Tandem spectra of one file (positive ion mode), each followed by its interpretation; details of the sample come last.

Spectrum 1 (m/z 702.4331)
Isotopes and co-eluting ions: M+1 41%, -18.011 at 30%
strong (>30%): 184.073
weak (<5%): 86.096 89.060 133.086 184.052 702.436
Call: A weak lead: PS 30:3, C36H64NO10P, [M+H]+. RT = 3.4 min Collision energy 30.
Annotated peaks: 184.073 C5H15NO4P+; 702.436 C36H65NO10P+ precursor

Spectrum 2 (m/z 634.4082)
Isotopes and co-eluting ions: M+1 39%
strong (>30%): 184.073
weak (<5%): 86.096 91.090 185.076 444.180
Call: A weak lead: PC 24:2;O, C32H60NO9P, [M+H]+. RT = 3.4 min Collision energy 30.
Annotated peaks: 184.073 C5H15NO4P+

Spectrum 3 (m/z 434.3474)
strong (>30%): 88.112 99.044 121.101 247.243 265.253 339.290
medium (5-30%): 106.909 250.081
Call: Tentative composition C23H48NO6+. The spectrum may be mixed. RT = 3.4 min Collision energy 30.

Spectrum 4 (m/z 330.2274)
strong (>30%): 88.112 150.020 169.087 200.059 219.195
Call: Tentative composition C17H32NO5+. The spectrum may be mixed. RT = 3.4 min Collision energy 30.

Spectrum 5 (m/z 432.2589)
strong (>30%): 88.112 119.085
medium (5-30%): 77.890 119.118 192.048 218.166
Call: By mass alone: 119.118 C5H15N2O+, 119.085 C9H11+, 88.112 C5H14N+. The spectrum may be mixed. RT = 3.4 min Collision energy 30.

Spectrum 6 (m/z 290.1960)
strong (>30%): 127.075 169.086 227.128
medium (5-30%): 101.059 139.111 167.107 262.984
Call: Tentative composition C14H28NO5+. Some main peaks are unassigned, so the spectrum may be mixed. The spectrum may be mixed. RT = 3.4 min Collision energy 30.

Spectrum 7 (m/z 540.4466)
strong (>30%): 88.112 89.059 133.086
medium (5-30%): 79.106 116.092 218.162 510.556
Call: Tentative composition C28H62NO8+. The spectrum may be mixed. RT = 3.4 min Collision energy 30.

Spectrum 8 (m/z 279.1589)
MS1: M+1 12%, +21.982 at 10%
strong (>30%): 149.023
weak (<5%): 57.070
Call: C16H23O4+; most likely C16H22O4 as [M+H]+. No structure assigned. Likely class: Benzene and substituted derivatives. RT = 3.4 min Collision energy 30.
Candidates for C16H22O4 [M+H]+, with the chance of each: Dibutyl phthalate, CCCCOC(=O)c1ccccc1C(=O)OCCCC: 32%; Diisobutyl phthalate, CC(C)COC(=O)c1ccccc1C(=O)OCC(C)C: 5%; not listed: 63%
Annotated peaks: 149.023 C8H5O3+ (C8H18O lost)

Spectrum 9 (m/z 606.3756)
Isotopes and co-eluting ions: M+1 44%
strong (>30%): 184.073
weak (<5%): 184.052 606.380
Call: Tentative composition C30H57NO9P+. Likely class: Glycerophospholipids. A better scan would help confirm this. RT = 3.4 min Collision energy 30.
Annotated peaks: 184.073 C5H15NO4P+; 606.380 C30H57NO9P+ precursor

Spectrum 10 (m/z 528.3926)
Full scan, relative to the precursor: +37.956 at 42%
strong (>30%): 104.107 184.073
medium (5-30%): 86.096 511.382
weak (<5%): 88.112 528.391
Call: By mass alone: 104.107 C5H14NO+, 86.096 C5H12N+. Commonly read as 104.107 (choline), though other structures fit. RT = 3.4 min Collision energy 30.

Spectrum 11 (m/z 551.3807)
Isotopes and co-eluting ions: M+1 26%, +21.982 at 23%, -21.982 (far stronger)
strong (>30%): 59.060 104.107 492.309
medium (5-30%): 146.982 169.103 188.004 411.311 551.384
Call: By mass alone: 104.107 C5H14NO+, 59.060 C2H7N2+. Commonly read as 104.107 (choline), though other structures fit. RT = 3.4 min Collision energy 30.

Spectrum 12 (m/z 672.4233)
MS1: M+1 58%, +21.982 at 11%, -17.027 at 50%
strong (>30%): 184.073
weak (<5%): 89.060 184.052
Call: C35H63NO9P+; most likely C35H62NO9P as [M+H]+. No structure assigned. Likely class: Glycerophospholipids. RT = 3.4 min Collision energy 30.
Annotated peaks: 184.073 C5H15NO4P+

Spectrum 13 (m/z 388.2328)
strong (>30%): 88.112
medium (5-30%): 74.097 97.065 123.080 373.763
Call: Tentative composition C19H34NO7+. The spectrum may be mixed. RT = 3.4 min Collision energy 30.
Annotated peaks: 74.097 C4H12N+; 88.112 C5H14N+; 97.065 C6H9O+; 123.080 C8H11O+

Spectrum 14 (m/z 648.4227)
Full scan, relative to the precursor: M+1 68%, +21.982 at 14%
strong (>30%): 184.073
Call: Tentative composition C33H63NO9P+. RT = 3.4 min Collision energy 30.
Annotated peaks: 184.073 C5H15NO4P+

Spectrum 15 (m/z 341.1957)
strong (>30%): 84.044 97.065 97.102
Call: Tentative composition C18H29O6+. This ion alone may not settle the call. The spectrum may be mixed. RT = 3.4 min Collision energy 30.

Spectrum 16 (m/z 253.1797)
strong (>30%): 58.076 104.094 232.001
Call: Composition C15H25O3+; not identified further. A better scan would help confirm this. Some main peaks are unassigned, so the spectrum may be mixed. The spectrum may be mixed. RT = 3.4 min Collision energy 30.

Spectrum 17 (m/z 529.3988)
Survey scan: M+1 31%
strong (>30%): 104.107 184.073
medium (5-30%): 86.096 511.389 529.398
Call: Ranked ion formulas (unconfirmed): C32H53N2O4+ 0.80. If right, neutral C32H52N2O4, [M+H]+. If C32H53N2O4+: peaks explained: 511.389 C32H51N2O3+, 104.107 C5H14NO+, 86.096 C5H12N+. RT = 3.4 min Collision energy 30.

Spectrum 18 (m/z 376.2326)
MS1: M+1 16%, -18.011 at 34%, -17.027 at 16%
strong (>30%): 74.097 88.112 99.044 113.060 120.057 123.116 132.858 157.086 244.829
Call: Tentative composition C18H34NO7+. A better scan would help confirm this. RT = 3.4 min Collision energy 30.
Annotated peaks: 74.097 C4H12N+; 88.112 C5H14N+; 99.044 C5H7O2+; 113.060 C6H9O2+; 120.057 C8H8O+•; 123.116 C9H15+; 157.086 C8H13O3+

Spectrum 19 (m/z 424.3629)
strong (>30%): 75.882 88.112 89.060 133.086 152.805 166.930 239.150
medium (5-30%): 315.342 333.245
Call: Tentative composition C22H50NO6+. The spectrum may be mixed. RT = 3.4 min Collision energy 30.

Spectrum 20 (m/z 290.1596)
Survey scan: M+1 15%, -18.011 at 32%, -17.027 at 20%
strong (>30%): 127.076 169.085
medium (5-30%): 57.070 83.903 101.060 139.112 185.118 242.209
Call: C13H24NO6+; most likely C13H20O6 as [M+NH4]+. No structure assigned. RT = 3.4 min Collision energy 30.
Annotated peaks: 57.070 C4H9+; 101.060 C5H9O2+ (C8H15NO4 lost); 127.076 C7H11O2+ (C6H13NO4 lost); 139.112 C9H15O+ (C4H9NO5 lost); 169.085 C9H13O3+ (C4H11NO3 lost)

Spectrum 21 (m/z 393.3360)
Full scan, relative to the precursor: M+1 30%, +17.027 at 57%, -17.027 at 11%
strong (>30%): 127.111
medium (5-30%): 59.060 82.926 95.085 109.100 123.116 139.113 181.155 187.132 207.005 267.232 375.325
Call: Tentative composition C25H45O3+. RT = 3.4 min Collision energy 30.
Annotated peaks: 95.085 C7H11+; 109.100 C8H13+; 123.116 C9H15+; 127.111 C8H15O+; 187.132 C10H19O3+; 267.232 C17H31O2+ (C8H14O lost); 375.325 C25H43O2+ (H2O lost)

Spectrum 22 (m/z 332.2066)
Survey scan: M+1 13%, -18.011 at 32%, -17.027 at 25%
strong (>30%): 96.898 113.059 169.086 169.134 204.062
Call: Tentative composition C16H30NO6+. A better scan would help confirm this. RT = 3.4 min Collision energy 30.
Annotated peaks: 113.059 C6H9O2+; 169.086 C9H13O3+ (C7H17NO3 lost)

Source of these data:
Organism: Caenorhabditis elegans
Acquired on: Thermo Orbitrap ID-X Tribrid
Study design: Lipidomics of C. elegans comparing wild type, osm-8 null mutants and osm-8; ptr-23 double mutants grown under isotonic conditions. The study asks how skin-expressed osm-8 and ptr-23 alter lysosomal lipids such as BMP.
This injection: genotype: osm-8(dr170) mutant; medium: NGM plates with OP50, 51 mM NaCl; method: positive mode lipidomics, C18; material: whole worms (day 1 adults); time: day 1 adult
Data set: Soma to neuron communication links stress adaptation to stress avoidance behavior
